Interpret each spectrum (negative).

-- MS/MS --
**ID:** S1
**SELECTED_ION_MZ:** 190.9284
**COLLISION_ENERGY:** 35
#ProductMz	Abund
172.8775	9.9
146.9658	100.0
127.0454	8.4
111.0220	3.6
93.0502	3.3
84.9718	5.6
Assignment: Likely inorganic or metal-containing ion. (p = 0.65) The spectrum may be mixed. Eluted at 7.6 min.

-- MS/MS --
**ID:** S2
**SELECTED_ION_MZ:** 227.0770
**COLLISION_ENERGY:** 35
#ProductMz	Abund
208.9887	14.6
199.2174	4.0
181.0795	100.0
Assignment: Best ion formula, uncertain: C7H15O8-. This ion alone may not settle the call. Some main peaks are unassigned, so the spectrum may be mixed. Eluted at 7.7 min.

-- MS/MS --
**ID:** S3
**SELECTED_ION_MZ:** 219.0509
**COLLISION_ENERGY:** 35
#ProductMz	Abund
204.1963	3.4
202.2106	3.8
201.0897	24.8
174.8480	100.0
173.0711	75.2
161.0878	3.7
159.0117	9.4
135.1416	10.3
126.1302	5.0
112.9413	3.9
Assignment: Best ion formula, uncertain: C8H11O7-. This scan alone may not settle the call. Some main peaks are unassigned, so the spectrum may be mixed. Eluted at 7.8 min.

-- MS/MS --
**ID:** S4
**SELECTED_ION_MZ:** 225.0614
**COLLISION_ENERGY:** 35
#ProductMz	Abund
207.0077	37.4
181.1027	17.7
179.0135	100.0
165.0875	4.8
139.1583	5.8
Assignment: Best ion formula, uncertain: C7H13O8-. This ion alone may not settle the call. Some main peaks are unassigned, so the spectrum may be mixed. Eluted at 7.8 min.

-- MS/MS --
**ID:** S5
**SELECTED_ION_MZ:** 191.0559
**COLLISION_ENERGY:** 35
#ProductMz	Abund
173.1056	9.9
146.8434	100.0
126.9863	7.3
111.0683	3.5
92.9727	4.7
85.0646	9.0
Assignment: Best ion formula, uncertain: C7H11O6-. This scan alone may not settle the call. Some main peaks are unassigned, so the spectrum may be mixed. The spectrum may be mixed. Eluted at 7.8 min.

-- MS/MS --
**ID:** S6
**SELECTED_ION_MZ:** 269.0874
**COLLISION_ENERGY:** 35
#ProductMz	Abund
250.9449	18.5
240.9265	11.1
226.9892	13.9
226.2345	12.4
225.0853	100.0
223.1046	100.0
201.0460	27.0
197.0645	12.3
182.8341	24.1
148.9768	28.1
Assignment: Best ion formula, uncertain: C9H17O9-. This ion alone may not settle the call. Some main peaks are unassigned, so the spectrum may be mixed. The spectrum may be mixed. Eluted at 7.8 min.

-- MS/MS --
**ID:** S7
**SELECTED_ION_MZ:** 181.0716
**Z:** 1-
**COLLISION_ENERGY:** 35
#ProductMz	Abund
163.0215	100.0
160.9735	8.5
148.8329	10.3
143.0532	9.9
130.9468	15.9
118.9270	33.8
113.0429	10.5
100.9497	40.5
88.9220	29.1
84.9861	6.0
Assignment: Best ion formula, uncertain: C6H13O6-. This scan alone may not settle the call. Some main peaks are unassigned, so the spectrum may be mixed. Eluted at 8.0 min.

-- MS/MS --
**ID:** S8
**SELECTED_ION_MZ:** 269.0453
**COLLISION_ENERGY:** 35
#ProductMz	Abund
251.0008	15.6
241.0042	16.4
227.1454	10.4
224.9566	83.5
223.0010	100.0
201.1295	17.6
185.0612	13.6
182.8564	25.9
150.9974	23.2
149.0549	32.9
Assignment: Best ion formula, uncertain: C15H9O5-. This scan alone may not settle the call. Some main peaks are unassigned, so the spectrum may be mixed. Eluted at 8.0 min.

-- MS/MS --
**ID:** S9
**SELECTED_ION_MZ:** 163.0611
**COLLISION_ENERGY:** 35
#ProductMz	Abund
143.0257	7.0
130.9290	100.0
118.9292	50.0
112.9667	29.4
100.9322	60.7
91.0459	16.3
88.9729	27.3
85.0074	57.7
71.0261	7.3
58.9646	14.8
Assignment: Best ion formula, uncertain: C6H11O5-. Some main peaks are unassigned, so the spectrum may be mixed. The spectrum may be mixed. Eluted at 8.1 min.

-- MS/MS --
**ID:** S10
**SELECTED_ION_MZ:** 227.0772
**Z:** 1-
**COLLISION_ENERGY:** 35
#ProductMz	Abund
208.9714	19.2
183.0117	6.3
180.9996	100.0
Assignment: Best ion formula, uncertain: C7H15O8-. This ion alone may not settle the call. Some main peaks are unassigned, so the spectrum may be mixed. Eluted at 8.3 min.

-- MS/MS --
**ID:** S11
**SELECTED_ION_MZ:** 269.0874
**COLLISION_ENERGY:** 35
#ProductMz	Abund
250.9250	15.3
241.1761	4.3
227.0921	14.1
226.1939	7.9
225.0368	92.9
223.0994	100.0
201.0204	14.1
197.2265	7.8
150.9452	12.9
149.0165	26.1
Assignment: Best ion formula, uncertain: C9H17O9-. This ion alone may not settle the call. Some main peaks are unassigned, so the spectrum may be mixed. The spectrum may be mixed. Eluted at 8.4 min.

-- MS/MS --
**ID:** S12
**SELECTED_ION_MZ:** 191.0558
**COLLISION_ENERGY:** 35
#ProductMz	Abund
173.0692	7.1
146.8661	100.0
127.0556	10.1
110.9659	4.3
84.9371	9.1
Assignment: Best ion formula, uncertain: C7H11O6-. This scan alone may not settle the call. Some main peaks are unassigned, so the spectrum may be mixed. The spectrum may be mixed. Eluted at 8.4 min.

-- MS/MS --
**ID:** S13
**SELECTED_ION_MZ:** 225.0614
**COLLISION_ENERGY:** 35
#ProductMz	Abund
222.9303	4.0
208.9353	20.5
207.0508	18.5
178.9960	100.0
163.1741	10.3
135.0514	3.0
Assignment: Best ion formula, uncertain: C7H13O8-. Some main peaks are unassigned, so the spectrum may be mixed. Eluted at 8.4 min.

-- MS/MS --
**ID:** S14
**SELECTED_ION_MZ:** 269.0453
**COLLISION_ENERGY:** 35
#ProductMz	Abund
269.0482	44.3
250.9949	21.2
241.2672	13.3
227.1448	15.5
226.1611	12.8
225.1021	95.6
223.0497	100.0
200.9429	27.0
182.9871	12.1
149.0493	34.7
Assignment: Best ion formula, uncertain: C15H9O5-. This scan alone may not settle the call. Some main peaks are unassigned, so the spectrum may be mixed. Eluted at 8.6 min.

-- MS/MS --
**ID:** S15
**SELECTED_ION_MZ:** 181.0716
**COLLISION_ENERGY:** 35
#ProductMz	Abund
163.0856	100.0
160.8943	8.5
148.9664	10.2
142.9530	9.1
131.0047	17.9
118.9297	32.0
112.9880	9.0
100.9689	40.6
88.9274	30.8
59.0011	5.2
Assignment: Best ion formula, uncertain: C6H13O6-. This scan alone may not settle the call. Some main peaks are unassigned, so the spectrum may be mixed. Eluted at 8.6 min.

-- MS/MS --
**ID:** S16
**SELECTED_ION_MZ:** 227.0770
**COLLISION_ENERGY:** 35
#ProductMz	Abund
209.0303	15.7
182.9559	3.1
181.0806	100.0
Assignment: Best ion formula, uncertain: C7H15O8-. This ion alone may not settle the call. Some main peaks are unassigned, so the spectrum may be mixed. Eluted at 8.8 min.

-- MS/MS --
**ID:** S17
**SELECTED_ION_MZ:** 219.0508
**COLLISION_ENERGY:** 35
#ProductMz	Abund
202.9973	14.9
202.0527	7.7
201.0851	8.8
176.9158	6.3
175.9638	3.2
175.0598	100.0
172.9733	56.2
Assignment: Best ion formula, uncertain: C8H11O7-. This scan alone may not settle the call. Eluted at 8.9 min.

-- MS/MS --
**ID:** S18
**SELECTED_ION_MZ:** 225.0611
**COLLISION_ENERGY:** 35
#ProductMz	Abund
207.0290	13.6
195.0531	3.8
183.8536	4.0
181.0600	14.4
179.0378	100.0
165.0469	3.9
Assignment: Best ion formula, uncertain: C7H13O8-. This scan alone may not settle the call. Some main peaks are unassigned, so the spectrum may be mixed. Eluted at 8.9 min.

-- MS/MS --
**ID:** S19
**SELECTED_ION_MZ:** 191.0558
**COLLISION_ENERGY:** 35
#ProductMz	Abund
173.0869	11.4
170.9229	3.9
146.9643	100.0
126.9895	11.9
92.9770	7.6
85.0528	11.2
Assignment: Best ion formula, uncertain: C7H11O6-. This scan alone may not settle the call. Some main peaks are unassigned, so the spectrum may be mixed. The spectrum may be mixed. Eluted at 9.1 min.

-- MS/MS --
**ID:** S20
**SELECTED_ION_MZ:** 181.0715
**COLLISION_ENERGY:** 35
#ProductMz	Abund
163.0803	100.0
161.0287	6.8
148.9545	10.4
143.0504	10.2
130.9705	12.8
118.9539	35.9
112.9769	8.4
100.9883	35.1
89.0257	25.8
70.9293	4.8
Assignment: Best ion formula, uncertain: C6H13O6-. Some main peaks are unassigned, so the spectrum may be mixed. The spectrum may be mixed. Eluted at 9.2 min.

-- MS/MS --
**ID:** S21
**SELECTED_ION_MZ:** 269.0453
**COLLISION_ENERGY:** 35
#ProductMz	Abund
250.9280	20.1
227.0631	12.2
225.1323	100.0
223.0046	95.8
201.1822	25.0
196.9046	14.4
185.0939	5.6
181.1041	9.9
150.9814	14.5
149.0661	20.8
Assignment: Best ion formula, uncertain: C15H9O5-. This scan alone may not settle the call. Some main peaks are unassigned, so the spectrum may be mixed. Eluted at 9.2 min.

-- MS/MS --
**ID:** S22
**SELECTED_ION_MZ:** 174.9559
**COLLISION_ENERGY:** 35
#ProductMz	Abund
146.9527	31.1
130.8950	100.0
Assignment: Likely inorganic or metal-containing ion. This scan alone may not settle the call. (p = 0.78). Eluted at 9.2 min.

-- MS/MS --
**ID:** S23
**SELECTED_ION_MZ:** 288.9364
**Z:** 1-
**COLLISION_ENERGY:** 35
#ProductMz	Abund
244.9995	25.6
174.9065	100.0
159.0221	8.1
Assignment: Likely inorganic or metal-containing ion. This scan alone may not settle the call. (p = 0.78). Eluted at 9.3 min.

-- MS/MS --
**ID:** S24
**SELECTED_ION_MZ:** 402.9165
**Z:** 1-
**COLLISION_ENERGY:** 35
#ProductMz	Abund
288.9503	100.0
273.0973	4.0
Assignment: Likely inorganic or metal-containing ion. (p = 0.80). Eluted at 9.3 min.

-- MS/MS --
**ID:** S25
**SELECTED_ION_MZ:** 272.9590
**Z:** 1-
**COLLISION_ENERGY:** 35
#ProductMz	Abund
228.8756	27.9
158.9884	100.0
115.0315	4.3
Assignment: Likely inorganic or metal-containing ion. This scan alone may not settle the call. (p = 0.78). Eluted at 9.3 min.

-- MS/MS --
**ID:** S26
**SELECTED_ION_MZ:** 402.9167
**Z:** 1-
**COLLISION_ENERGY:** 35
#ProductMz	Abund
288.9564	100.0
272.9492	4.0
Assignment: Likely inorganic or metal-containing ion. This scan alone may not settle the call. (p = 0.78). Eluted at 9.3 min.

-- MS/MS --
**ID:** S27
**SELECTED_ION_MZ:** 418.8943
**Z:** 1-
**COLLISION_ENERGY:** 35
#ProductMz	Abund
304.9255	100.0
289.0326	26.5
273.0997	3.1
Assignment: Likely inorganic or metal-containing ion. This scan alone may not settle the call. (p = 0.78). Eluted at 9.3 min.

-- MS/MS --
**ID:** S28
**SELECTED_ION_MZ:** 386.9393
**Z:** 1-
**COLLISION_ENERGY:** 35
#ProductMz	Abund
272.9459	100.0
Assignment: Likely inorganic or metal-containing ion. This scan alone may not settle the call. (p = 0.78). Eluted at 9.3 min.

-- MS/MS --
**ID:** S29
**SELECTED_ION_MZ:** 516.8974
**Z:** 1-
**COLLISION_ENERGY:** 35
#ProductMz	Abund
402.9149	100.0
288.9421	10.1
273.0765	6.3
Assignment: Likely inorganic or metal-containing ion. This scan alone may not settle the call. (p = 0.78). Eluted at 9.4 min.

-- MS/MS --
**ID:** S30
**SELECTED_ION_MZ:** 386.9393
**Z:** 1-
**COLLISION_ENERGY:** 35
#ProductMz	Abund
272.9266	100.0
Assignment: Likely inorganic or metal-containing ion. This scan alone may not settle the call. (p = 0.78). Eluted at 9.4 min.

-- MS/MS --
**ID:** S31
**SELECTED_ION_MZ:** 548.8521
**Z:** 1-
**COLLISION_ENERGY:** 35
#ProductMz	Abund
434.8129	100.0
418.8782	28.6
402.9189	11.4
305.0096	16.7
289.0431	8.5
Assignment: Likely inorganic or metal-containing ion. (p = 0.65). Eluted at 9.4 min.

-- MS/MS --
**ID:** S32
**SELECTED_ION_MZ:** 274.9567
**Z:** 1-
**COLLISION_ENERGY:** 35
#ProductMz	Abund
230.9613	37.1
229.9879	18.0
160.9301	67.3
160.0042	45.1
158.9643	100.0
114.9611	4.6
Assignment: Likely inorganic or metal-containing ion. (p = 0.65). Eluted at 9.4 min.

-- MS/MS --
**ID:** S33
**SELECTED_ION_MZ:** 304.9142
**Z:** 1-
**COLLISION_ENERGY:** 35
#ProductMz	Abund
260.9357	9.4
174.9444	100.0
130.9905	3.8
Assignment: Likely inorganic or metal-containing ion. (p = 0.65). Eluted at 9.5 min.

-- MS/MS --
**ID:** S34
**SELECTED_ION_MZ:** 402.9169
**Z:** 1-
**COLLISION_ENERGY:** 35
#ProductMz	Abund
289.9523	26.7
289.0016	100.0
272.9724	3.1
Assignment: Likely inorganic or metal-containing ion. This scan alone may not settle the call. (p = 0.78). Eluted at 9.5 min.

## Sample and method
Listed for the study as a whole: Petroselinum crispum, blank sample
Instrument: LTQ-FT (Thermo Fisher Scientific)
Run details: organism: Petroselinum crispum; cultivar: Paramount; tissue: shoot
Dataset: LC-MS analysis of parsley
Repository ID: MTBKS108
